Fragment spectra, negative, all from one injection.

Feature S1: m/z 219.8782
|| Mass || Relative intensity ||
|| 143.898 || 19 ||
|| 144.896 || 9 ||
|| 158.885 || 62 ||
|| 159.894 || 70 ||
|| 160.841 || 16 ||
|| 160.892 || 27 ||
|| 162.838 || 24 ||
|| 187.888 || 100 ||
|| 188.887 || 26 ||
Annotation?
Reads as inorganic or metal-containing ion. Eluted at 36.2 min. CE 21.5.

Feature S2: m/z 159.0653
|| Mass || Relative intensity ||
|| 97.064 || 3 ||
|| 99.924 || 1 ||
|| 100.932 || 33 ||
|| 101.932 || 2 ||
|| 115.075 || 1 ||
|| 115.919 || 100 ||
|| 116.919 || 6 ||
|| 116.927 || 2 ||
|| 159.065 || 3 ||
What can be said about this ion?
Reads as inorganic or metal-containing ion. The spectrum may be mixed. Eluted at 36.2 min. CE 21.5.

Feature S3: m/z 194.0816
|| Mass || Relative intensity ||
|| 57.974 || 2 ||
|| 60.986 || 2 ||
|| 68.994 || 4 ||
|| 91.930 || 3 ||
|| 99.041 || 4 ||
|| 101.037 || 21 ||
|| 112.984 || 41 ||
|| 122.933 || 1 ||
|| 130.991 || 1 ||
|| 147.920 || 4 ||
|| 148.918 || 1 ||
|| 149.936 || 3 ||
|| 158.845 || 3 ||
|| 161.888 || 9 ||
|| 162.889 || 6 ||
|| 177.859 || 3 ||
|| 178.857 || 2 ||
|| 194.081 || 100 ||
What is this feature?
Reads as inorganic or metal-containing ion. A better scan would help confirm this. Eluted at 36.3 min. CE 21.5.

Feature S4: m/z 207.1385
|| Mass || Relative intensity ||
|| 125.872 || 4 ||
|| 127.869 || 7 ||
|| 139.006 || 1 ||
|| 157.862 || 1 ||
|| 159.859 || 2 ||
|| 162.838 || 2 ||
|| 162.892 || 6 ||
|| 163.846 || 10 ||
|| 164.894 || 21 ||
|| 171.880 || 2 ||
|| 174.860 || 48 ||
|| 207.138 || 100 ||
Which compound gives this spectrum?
Reads as inorganic or metal-containing ion. The spectrum may be mixed. Eluted at 36.3 min. CE 21.5.

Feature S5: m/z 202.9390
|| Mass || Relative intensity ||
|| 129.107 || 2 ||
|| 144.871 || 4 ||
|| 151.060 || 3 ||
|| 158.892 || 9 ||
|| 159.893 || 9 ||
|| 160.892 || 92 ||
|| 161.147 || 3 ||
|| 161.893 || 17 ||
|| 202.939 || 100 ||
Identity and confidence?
Reads as inorganic or metal-containing ion. Eluted at 36.3 min. CE 21.5.

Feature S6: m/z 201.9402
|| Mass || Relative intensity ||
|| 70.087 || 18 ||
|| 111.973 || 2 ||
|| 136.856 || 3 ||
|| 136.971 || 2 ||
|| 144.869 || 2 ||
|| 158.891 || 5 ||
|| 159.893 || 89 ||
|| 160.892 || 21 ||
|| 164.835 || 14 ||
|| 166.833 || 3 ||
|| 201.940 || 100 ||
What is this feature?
Reads as inorganic or metal-containing ion. Eluted at 36.3 min. CE 21.5.

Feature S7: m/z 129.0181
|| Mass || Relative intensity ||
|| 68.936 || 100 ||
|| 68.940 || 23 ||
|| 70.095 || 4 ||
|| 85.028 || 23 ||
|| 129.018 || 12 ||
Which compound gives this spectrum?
Reads as inorganic or metal-containing ion. The spectrum may be mixed. Eluted at 36.3 min. CE 21.5.

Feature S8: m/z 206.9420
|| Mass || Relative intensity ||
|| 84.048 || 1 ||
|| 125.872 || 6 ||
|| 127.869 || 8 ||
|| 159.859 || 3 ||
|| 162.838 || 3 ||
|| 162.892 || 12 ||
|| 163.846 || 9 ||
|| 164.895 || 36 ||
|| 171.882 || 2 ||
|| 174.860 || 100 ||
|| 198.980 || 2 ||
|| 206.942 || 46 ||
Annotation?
Reads as inorganic or metal-containing ion. The spectrum may be mixed. Eluted at 36.3 min. CE 21.5.

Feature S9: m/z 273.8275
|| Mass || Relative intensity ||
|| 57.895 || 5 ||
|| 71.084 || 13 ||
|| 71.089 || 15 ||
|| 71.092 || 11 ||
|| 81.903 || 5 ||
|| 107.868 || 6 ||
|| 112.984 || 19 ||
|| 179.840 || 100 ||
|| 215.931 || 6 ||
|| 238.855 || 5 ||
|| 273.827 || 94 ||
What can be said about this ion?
Reads as inorganic or metal-containing ion. A better scan would help confirm this. Eluted at 36.3 min. CE 21.5.

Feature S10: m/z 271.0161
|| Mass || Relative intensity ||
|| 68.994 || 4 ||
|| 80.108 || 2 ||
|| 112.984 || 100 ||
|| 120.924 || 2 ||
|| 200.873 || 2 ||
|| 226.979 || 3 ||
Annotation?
Reads as inorganic or metal-containing ion. Eluted at 36.3 min. CE 21.5.

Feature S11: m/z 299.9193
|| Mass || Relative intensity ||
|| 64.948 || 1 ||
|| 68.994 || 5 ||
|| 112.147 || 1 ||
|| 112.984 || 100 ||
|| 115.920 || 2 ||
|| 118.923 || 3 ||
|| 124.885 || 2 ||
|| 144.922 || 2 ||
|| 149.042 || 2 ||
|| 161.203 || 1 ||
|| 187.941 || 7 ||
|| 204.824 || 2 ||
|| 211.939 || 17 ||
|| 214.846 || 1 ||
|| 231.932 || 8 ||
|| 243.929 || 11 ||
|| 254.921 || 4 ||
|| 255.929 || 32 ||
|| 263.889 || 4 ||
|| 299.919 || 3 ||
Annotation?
Reads as inorganic or metal-containing ion. Eluted at 36.3 min. CE 21.5.

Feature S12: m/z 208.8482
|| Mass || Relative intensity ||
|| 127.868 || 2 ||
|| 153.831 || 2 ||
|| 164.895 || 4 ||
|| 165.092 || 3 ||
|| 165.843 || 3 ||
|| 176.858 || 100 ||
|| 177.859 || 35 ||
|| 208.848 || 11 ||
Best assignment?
Reads as inorganic or metal-containing ion. Eluted at 36.3 min. CE 21.5.

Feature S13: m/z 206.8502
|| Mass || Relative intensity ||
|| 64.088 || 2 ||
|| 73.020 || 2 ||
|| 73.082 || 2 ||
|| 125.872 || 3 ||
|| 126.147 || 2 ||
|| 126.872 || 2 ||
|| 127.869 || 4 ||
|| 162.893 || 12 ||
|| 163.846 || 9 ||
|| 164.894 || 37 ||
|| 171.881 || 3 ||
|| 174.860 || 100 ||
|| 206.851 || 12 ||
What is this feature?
Reads as inorganic or metal-containing ion. The spectrum may be mixed. Eluted at 36.3 min. CE 21.5.

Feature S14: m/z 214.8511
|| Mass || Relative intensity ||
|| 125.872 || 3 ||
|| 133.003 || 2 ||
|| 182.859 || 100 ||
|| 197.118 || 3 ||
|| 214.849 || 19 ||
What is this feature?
Reads as inorganic or metal-containing ion. The spectrum may be mixed. Eluted at 36.3 min. CE 21.5.

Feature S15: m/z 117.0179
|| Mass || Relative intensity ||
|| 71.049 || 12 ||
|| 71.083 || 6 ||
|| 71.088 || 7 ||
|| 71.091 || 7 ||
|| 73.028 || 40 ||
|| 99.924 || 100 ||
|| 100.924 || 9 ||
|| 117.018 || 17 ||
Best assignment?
Reads as inorganic or metal-containing ion. The spectrum may be mixed. Eluted at 36.3 min. CE 21.5.

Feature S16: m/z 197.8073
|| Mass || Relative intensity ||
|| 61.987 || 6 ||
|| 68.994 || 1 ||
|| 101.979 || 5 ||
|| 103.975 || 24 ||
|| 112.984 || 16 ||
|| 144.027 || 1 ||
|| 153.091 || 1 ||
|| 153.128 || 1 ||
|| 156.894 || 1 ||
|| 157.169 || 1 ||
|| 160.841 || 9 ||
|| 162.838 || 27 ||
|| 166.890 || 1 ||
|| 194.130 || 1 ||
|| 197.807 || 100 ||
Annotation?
Reads as inorganic or metal-containing ion. Eluted at 36.3 min. CE 21.5.

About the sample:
Organism: Solanum lycopersicum
Mass spectrometer: Thermo Q Exactive Plus Orbitrap
Method: C30 reversed phase, negative mode
Material: roots
Treatment: hypoxia (48 h waterlogging)
Strain: Moneymaker
Extract: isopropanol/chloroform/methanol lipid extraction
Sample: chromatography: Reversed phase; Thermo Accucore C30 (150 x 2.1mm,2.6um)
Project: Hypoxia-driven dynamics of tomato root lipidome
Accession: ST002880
